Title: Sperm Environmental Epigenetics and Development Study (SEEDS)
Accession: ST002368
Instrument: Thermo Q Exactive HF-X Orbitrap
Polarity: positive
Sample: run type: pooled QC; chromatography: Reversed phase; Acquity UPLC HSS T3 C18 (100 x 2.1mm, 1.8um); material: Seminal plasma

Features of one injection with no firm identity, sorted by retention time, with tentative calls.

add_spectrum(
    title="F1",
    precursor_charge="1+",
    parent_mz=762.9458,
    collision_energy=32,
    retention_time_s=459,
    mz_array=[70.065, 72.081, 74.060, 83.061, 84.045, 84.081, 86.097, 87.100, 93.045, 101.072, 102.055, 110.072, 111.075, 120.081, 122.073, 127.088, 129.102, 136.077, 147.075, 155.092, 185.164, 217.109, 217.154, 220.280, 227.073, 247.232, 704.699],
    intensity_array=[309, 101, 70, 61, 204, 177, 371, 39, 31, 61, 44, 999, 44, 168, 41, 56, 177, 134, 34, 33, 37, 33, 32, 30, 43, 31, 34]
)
By mass alone: 129.102 C6H13N2O+, 120.081 C8H10N+, 110.072 C5H8N3+, 101.072 C4H9N2O+, 86.097 C5H12N+, 84.081 C5H10N+, 84.045 C4H6NO+, 83.061 C4H7N2+, 74.060 C3H8NO+, 72.081 C4H10N+, 70.065 C4H8N+. No confident formula. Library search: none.

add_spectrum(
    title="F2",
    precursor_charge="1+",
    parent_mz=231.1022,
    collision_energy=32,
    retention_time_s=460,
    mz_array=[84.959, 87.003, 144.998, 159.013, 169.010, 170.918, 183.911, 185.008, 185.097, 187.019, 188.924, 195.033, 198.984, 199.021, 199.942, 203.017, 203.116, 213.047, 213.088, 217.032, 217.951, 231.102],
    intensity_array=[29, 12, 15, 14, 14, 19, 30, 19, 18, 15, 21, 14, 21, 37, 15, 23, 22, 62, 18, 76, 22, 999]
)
Ion formula C14H15O3+; adduct and structure open. A better scan would help confirm this.

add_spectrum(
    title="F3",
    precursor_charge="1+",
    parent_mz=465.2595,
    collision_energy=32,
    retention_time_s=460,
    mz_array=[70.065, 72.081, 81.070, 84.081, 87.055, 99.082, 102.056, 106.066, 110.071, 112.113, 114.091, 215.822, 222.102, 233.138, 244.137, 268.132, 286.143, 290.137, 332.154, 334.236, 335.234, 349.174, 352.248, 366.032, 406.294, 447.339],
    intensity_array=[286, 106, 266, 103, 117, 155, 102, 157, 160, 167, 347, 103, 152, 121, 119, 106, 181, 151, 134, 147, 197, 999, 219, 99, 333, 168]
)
By mass alone: 114.091 C6H12NO+, 112.113 C7H14N+, 110.071 C5H8N3+, 106.066 C7H8N+, 102.056 C4H8NO2+, 87.055 C3H7N2O+, 84.081 C5H10N+, 81.070 C6H9+, 72.081 C4H10N+, 70.065 C4H8N+. No confident formula. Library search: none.

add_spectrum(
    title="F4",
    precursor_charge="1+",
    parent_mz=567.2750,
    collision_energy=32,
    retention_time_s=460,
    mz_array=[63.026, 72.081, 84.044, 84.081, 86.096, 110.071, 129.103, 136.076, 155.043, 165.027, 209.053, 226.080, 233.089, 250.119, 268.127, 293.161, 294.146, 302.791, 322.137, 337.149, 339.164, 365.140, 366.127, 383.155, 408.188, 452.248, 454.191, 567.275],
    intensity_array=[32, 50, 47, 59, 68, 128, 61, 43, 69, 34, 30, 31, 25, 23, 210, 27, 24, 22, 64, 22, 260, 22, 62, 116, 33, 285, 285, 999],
    ann=["", "C4H10N+", "C4H6NO+", "C5H10N+", "C5H12N+", "C5H8N3+", "C6H13N2O+", "C8H10NO+", "C4H8N2NaO3+", "", "C7H10N2NaO4+", "C7H13N3NaO4+", "", "C12H16N3O3+", "C10H19N3NaO4+", "", "C14H20N3O4+", "", "", "", "", "", "C14H21N3NaO7+", "C14H24N4NaO7+", "C18H26N5O6+", "C19H35N5NaO6+", "C17H29N5NaO8+", "precursor"]
)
Tentative composition C23H40N6NaO9+. Estimated probability 0.70.

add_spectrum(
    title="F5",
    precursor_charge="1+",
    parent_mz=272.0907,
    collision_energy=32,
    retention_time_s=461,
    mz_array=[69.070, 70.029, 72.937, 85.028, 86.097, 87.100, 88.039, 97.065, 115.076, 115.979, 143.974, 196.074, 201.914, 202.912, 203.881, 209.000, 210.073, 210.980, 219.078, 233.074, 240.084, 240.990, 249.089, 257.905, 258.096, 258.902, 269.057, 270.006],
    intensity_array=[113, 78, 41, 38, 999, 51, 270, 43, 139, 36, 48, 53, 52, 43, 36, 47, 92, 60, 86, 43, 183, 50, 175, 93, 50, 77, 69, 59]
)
By mass alone: 115.076 C6H11O2+, 88.039 C3H6NO2+, 86.097 C5H12N+, 70.029 C3H4NO+, 69.070 C5H9+. No confident formula. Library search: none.

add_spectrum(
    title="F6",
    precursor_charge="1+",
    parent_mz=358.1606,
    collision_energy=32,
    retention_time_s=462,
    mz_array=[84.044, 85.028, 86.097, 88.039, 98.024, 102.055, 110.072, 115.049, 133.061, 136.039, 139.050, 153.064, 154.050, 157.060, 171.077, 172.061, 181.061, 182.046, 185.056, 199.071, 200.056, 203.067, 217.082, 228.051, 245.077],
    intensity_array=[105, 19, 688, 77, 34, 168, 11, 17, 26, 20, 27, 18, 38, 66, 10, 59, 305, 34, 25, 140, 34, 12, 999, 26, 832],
    ann=["C4H6NO+", "", "C5H12N+", "C3H6NO2+", "", "C4H8NO2+", "", "", "", "", "", "", "", "C6H9N2O3+", "", "C7H10NO4+", "C8H9N2O3+", "", "", "C8H11N2O4+", "", "", "C8H13N2O5+", "", "C9H13N2O6+"]
)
Tentative composition C15H24N3O7+. Estimated probability 0.83.

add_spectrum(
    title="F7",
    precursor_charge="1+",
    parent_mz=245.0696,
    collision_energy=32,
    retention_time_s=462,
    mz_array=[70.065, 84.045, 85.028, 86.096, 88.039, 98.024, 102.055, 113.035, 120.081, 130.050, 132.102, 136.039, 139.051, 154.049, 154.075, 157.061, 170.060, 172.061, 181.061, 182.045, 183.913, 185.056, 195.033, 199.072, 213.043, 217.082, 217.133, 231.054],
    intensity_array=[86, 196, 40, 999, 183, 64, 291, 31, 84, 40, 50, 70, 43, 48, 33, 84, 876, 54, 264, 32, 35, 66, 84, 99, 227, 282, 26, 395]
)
By mass alone: 157.061 C6H9N2O3+, 120.081 C8H10N+, 102.055 C4H8NO2+, 98.024 C4H4NO2+, 88.039 C3H6NO2+, 86.096 C5H12N+, 84.045 C4H6NO+, 70.065 C4H8N+. No confident formula. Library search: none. The spectrum may be mixed.

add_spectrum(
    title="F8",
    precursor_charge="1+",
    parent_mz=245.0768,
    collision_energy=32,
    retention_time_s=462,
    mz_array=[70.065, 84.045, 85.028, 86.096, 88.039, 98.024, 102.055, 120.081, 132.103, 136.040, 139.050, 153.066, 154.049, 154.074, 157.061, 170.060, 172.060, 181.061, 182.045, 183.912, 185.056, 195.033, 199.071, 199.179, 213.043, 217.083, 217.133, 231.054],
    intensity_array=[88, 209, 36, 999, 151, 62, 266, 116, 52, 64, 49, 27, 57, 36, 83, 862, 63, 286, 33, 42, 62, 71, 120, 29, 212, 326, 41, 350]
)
Tentative composition C9H13N2O6+. The call may need more than this one scan. The spectrum may be mixed.

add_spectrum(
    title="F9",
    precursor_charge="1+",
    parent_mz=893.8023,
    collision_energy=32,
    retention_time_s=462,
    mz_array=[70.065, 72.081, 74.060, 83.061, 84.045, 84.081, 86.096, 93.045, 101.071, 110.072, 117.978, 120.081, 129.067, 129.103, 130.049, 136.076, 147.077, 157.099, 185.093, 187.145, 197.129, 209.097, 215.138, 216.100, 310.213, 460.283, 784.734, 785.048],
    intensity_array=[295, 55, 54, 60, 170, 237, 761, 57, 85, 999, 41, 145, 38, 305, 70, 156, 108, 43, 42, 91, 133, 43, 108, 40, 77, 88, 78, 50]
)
By mass alone: 147.077 C5H11N2O3+, 136.076 C8H10NO+, 130.049 C5H8NO3+, 129.103 C6H13N2O+, 120.081 C8H10N+, 110.072 C5H8N3+, 101.071 C4H9N2O+, 93.045 C5H5N2+, 86.096 C5H12N+, 84.081 C5H10N+, 84.045 C4H6NO+, 83.061 C4H7N2+, 74.060 C3H8NO+, 72.081 C4H10N+, 70.065 C4H8N+. No confident formula. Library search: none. The spectrum may be mixed.

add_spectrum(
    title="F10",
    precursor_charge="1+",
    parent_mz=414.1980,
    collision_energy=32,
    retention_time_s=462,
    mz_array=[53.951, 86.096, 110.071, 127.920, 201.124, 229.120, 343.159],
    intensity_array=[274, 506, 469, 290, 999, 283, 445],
    ann=["", "C5H12N+", "C5H8N3+", "", "C9H17N2O3+", "", ""]
)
C17H28N5O7+; most likely C17H29N5O8 as [M+H-H2O]+. No structure assigned. A better scan would help confirm this. Estimated probability 0.79.

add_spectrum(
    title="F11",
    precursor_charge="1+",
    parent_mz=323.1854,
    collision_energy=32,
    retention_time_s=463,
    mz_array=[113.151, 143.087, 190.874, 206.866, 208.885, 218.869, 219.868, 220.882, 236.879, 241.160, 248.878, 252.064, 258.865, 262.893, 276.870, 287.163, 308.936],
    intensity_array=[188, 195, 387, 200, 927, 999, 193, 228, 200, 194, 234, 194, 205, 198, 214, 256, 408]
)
Tentative composition C18H27O5+. Much of the strong signal is not assigned to this ion.

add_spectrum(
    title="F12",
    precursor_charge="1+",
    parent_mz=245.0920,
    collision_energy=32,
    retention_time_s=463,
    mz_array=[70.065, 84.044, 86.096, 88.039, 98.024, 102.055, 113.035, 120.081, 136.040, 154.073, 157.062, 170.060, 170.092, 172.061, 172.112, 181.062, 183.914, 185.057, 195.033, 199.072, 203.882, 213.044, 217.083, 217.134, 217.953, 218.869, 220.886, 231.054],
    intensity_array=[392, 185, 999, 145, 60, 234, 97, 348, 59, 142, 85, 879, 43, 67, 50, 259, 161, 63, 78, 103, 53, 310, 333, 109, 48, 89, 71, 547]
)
Precursor loses C2H5NO2 to 170.060. By mass alone: 120.081 C8H10N+, 113.035 C4H5N2O2+, 98.024 C4H4NO2+, 84.044 C4H6NO+, 70.065 C4H8N+. No confident formula. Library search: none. The spectrum may be mixed.

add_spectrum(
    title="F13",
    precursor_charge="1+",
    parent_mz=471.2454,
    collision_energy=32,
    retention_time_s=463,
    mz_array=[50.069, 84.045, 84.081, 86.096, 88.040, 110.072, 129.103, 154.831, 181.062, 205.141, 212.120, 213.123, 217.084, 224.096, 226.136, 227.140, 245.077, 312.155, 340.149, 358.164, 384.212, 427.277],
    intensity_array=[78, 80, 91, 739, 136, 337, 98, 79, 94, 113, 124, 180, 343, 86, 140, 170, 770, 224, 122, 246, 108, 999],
    ann=["", "C4H6NO+", "C5H10N+", "C5H12N+", "C3H6NO2+", "C5H8N3+", "C6H13N2O+", "", "C8H9N2O3+", "", "C15H16O+•", "C10H17N2O3+", "", "", "C16H18O+•", "", "C9H13N2O6+", "C14H22N3O5+", "", "", "C18H30N3O6+ (loss of C3H5NO2)", ""]
)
C21H35N4O8+; most likely C21H36N4O9 as [M+H-H2O]+. No structure assigned. A better scan would help confirm this. Estimated probability 0.79.

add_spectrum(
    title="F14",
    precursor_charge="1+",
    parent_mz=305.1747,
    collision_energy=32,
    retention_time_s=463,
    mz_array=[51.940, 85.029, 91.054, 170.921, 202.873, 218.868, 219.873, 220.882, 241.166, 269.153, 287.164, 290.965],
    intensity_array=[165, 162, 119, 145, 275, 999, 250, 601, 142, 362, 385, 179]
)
Tentative composition C18H25O4+. The call may need more than this one scan.

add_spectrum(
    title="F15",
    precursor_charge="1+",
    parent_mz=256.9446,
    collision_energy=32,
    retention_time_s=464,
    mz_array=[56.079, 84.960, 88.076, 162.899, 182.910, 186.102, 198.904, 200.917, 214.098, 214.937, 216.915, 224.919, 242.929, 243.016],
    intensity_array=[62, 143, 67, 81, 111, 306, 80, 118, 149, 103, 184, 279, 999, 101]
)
Reads as inorganic or metal-containing ion. Estimated probability 0.80.

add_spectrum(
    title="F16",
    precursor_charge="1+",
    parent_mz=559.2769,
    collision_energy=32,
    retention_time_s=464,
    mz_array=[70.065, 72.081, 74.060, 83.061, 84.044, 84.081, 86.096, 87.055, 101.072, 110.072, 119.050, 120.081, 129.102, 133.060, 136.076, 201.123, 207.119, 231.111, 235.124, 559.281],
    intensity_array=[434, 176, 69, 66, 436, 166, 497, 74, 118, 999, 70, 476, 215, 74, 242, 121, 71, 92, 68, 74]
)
By mass alone: 136.076 C8H10NO+, 129.102 C6H13N2O+, 120.081 C8H10N+, 110.072 C5H8N3+, 101.072 C4H9N2O+, 86.096 C5H12N+, 84.081 C5H10N+, 84.044 C4H6NO+, 74.060 C3H8NO+, 72.081 C4H10N+, 70.065 C4H8N+. No confident formula. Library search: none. The spectrum may be mixed.

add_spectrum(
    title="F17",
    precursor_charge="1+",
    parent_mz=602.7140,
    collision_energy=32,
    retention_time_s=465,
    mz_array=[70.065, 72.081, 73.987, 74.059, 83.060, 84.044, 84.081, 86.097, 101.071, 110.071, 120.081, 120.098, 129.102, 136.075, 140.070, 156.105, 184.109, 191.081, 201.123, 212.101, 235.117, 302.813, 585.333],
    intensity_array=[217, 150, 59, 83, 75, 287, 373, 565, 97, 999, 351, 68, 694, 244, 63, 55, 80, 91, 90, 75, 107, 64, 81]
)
By mass alone: 129.102 C6H13N2O+, 120.081 C8H10N+, 110.071 C5H8N3+, 101.071 C4H9N2O+, 86.097 C5H12N+, 84.081 C5H10N+, 84.044 C4H6NO+, 83.060 C4H7N2+, 72.081 C4H10N+, 70.065 C4H8N+. No confident formula. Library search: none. The spectrum may be mixed.

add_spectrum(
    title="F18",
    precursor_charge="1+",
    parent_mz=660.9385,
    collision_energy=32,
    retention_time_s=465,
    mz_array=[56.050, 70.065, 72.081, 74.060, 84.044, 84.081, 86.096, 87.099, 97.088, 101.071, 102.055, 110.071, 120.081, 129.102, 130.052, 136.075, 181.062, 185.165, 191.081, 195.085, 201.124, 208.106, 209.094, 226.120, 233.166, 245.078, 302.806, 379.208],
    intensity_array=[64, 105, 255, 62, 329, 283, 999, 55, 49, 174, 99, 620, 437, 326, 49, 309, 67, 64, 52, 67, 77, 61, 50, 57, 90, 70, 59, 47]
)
By mass alone: 136.075 C8H10NO+, 129.102 C6H13N2O+, 120.081 C8H10N+, 110.071 C5H8N3+, 102.055 C4H8NO2+, 101.071 C4H9N2O+, 86.096 C5H12N+, 84.081 C5H10N+, 84.044 C4H6NO+, 74.060 C3H8NO+, 72.081 C4H10N+, 70.065 C4H8N+, 56.050 C3H6N+. No confident formula. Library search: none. The spectrum may be mixed.

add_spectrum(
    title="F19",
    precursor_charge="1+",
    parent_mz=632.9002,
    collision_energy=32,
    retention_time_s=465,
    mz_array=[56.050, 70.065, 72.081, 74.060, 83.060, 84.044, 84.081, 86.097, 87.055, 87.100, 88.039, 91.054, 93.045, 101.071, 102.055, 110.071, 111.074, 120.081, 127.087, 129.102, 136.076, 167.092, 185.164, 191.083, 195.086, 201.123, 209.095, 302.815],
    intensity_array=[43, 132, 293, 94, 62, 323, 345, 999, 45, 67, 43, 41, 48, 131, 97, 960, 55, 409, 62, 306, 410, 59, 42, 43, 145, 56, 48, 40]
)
By mass alone: 167.092 C6H15O5+, 136.076 C8H10NO+, 129.102 C6H13N2O+, 127.087 C6H11N2O+, 120.081 C8H10N+, 110.071 C5H8N3+, 102.055 C4H8NO2+, 101.071 C4H9N2O+, 86.097 C5H12N+, 84.081 C5H10N+, 84.044 C4H6NO+, 83.060 C4H7N2+, 74.060 C3H8NO+, 72.081 C4H10N+, 70.065 C4H8N+. No confident formula. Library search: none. The spectrum may be mixed.
